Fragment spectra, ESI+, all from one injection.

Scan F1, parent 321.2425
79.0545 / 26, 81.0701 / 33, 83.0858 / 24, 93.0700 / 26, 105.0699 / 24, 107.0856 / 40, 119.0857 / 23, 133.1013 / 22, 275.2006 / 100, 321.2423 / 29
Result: Tentatively the lipid FA 18:4;O ethyl ester (C20H32O3, [M+H]+). tR 650 s.
Peak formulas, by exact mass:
79.0545 C6H7+
81.0701 C6H9+
83.0858 C6H11+
93.0700 C7H9+
105.0699 C8H9+
107.0856 C8H11+
119.0857 C9H11+
133.1013 C10H13+ (C10H20O3 lost)
275.2006 C18H27O2+ (C2H6O lost)
321.2423 C20H33O3+ (precursor)

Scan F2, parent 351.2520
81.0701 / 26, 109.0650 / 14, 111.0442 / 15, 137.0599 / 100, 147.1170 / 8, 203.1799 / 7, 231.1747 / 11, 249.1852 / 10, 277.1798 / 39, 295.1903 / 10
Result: Tentatively the lipid MG 18:4 (C21H34O4, [M+H]+). tR 654 s.
Peak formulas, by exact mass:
81.0701 C6H9+
109.0650 C7H9O+
111.0442 C6H7O2+
137.0599 C8H9O2+
147.1170 C11H15+
203.1799 C15H23+ (C6H12O4 lost)
231.1747 C16H23O+ (C5H12O3 lost)
249.1852 C16H25O2+ (C5H10O2 lost)
277.1798 C17H25O3+ (C4H10O lost)
295.1903 C17H27O4+ (C4H8 lost)

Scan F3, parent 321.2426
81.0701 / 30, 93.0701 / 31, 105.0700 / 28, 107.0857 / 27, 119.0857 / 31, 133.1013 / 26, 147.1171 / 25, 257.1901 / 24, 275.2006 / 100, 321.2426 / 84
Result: Tentatively the lipid FA 18:4;O ethyl ester (C20H32O3, [M+H]+). tR 642 s.
Peak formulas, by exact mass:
81.0701 C6H9+
93.0701 C7H9+
105.0700 C8H9+
107.0857 C8H11+
119.0857 C9H11+
133.1013 C10H13+ (C10H20O3 lost)
147.1171 C11H15+ (C9H18O3 lost)
257.1901 C18H25O+ (C2H8O2 lost)
275.2006 C18H27O2+ (C2H6O lost)
321.2426 C20H33O3+ (precursor)

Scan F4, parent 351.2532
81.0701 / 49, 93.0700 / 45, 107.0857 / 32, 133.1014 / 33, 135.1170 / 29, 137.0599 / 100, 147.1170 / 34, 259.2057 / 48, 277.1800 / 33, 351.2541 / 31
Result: Tentatively the lipid MG 18:4 (C21H34O4, [M+H]+). tR 666 s.
Peak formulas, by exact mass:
81.0701 C6H9+
93.0700 C7H9+
107.0857 C8H11+
133.1014 C10H13+
135.1170 C10H15+
137.0599 C8H9O2+
147.1170 C11H15+
259.2057 C18H27O+ (C3H8O3 lost)
277.1800 C17H25O3+ (C4H10O lost)
351.2541 C21H35O4+ (precursor)

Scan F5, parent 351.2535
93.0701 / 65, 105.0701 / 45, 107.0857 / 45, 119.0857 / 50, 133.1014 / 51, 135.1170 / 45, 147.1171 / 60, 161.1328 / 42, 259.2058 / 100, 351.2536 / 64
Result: C21H35O4+; most likely C21H34O4 as [M+H]+. No structure assigned. tR 675 s.
Peak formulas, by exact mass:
93.0701 C7H9+
105.0701 C8H9+
107.0857 C8H11+
119.0857 C9H11+
133.1014 C10H13+
135.1170 C10H15+
147.1171 C11H15+
161.1328 C12H17+ (C9H18O4 lost)
259.2058 C18H27O+ (C3H8O3 lost)
351.2536 C21H35O4+ (precursor)

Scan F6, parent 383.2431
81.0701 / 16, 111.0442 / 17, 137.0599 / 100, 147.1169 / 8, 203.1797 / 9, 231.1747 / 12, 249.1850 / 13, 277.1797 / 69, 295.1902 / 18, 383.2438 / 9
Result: C21H35O6+; most likely C21H34O6 as [M+H]+. No structure assigned. tR 653 s.
Peak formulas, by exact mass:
81.0701 C6H9+
111.0442 C6H7O2+
137.0599 C8H9O2+
147.1169 C11H15+
203.1797 C15H23+ (C6H12O6 lost)
231.1747 C16H23O+ (C5H12O5 lost)
249.1850 C16H25O2+ (C5H10O4 lost)
277.1797 C17H25O3+ (C4H10O3 lost)
295.1902 C17H27O4+ (C4H8O2 lost)
383.2438 C21H35O6+ (precursor)

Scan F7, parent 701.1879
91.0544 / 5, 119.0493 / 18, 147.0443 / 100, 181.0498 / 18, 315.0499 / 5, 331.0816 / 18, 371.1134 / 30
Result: Candidate ion formulas, none certain: C37H33O14+ (97% of fragment height). The first would be C37H32O14 as [M+H]+. If C37H33O14+: main product ions: 371.1134 C20H19O7+, 331.0816 C17H15O7+, 315.0499 C16H11O7+, 181.0498 C9H9O4+, 147.0443 C9H7O2+, 119.0493 C8H7O+, 91.0544 C7H7+. tR 646 s.

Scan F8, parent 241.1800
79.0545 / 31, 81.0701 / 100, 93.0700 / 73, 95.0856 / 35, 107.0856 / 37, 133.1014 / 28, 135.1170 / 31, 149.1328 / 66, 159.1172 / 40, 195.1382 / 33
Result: Tentatively the lipid FA 12:2;O ethyl ester (C14H24O3, [M+H]+). tR 657 s.
Peak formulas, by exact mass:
79.0545 C6H7+ (C8H18O3 lost)
81.0701 C6H9+ (C8H16O3 lost)
93.0700 C7H9+ (C7H16O3 lost)
95.0856 C7H11+ (C7H14O3 lost)
107.0856 C8H11+ (C6H14O3 lost)
135.1170 C10H15+ (C4H10O3 lost)
149.1328 C11H17+ (C3H8O3 lost)
159.1172 C12H15+ (C2H10O3 lost)
195.1382 C12H19O2+ (C2H6O lost)

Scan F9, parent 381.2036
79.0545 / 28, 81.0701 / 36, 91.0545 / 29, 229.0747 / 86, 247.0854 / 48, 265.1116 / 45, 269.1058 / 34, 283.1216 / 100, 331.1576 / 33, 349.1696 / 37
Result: Fragments with one fitting formula: 91.0545 C7H7+, 81.0701 C6H9+, 79.0545 C6H7+. tR 619 s.

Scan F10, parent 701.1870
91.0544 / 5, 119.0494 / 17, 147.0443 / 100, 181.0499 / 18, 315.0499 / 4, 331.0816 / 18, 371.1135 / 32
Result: Candidate ion formulas, none certain: C37H33O14+ (97% of fragment height); C29H37N2O16S+ (97% of fragment height). The first would be C37H32O14 as [M+H]+. If C37H33O14+: peaks explained: 371.1135 C20H19O7+, 331.0816 C17H15O7+, 315.0499 C16H11O7+, 181.0499 C9H9O4+, 147.0443 C9H7O2+, 119.0494 C8H7O+, 91.0544 C7H7+. tR 648 s.

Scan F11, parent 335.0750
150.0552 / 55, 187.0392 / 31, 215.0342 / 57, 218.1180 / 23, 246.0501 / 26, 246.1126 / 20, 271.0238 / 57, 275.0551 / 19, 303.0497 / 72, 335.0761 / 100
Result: C16H15O8+; most likely C16H14O8 as [M+H]+. No structure assigned. tR 608 s.
Peak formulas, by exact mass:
187.0392 C11H7O3+ (C5H8O5 lost)
215.0342 C12H7O4+ (C4H8O4 lost)
275.0551 C14H11O6+ (C2H4O2 lost)
303.0497 C15H11O7+ (CH4O lost)
335.0761 C16H15O8+ (precursor)

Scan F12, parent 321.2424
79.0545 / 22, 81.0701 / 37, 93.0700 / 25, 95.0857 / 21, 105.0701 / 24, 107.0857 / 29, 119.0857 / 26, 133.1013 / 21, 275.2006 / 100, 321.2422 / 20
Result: Tentatively the lipid FA 18:4;O ethyl ester (C20H32O3, [M+H]+). tR 658 s.
Peak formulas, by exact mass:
79.0545 C6H7+
81.0701 C6H9+
93.0700 C7H9+
95.0857 C7H11+
105.0701 C8H9+
107.0857 C8H11+
119.0857 C9H11+
133.1013 C10H13+ (C10H20O3 lost)
275.2006 C18H27O2+ (C2H6O lost)
321.2422 C20H33O3+ (precursor)

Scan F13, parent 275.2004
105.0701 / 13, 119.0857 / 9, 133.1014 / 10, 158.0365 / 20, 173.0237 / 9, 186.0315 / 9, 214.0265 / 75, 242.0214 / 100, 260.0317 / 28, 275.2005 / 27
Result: The ion is C18H27O2+. tR 615 s.

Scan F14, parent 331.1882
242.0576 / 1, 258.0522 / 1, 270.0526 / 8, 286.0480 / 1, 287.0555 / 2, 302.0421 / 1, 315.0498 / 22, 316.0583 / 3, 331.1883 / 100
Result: Best ion formula, uncertain: C18H28NaO4+. A better scan would help confirm this. tR 642 s.

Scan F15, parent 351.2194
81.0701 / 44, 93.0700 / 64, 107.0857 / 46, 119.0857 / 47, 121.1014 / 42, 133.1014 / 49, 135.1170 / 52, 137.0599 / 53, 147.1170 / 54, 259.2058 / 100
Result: Best ion formula, uncertain: C20H31O5+. tR 669 s.
Peak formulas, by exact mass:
81.0701 C6H9+
93.0700 C7H9+
107.0857 C8H11+
119.0857 C9H11+
121.1014 C9H13+
133.1014 C10H13+
135.1170 C10H15+
137.0599 C8H9O2+
147.1170 C11H15+
259.2058 C18H27O+ (C2H4O4 lost)

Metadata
Source given for the study: Solanum lycopersicum
Instrument: Q Exactive
Material: soil
Method: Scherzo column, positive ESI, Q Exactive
Extract: methanol-water (1:1)
Dataset: Tomato Endophyte Positive Mode
Tags: Tomato, Endophyte
Accession: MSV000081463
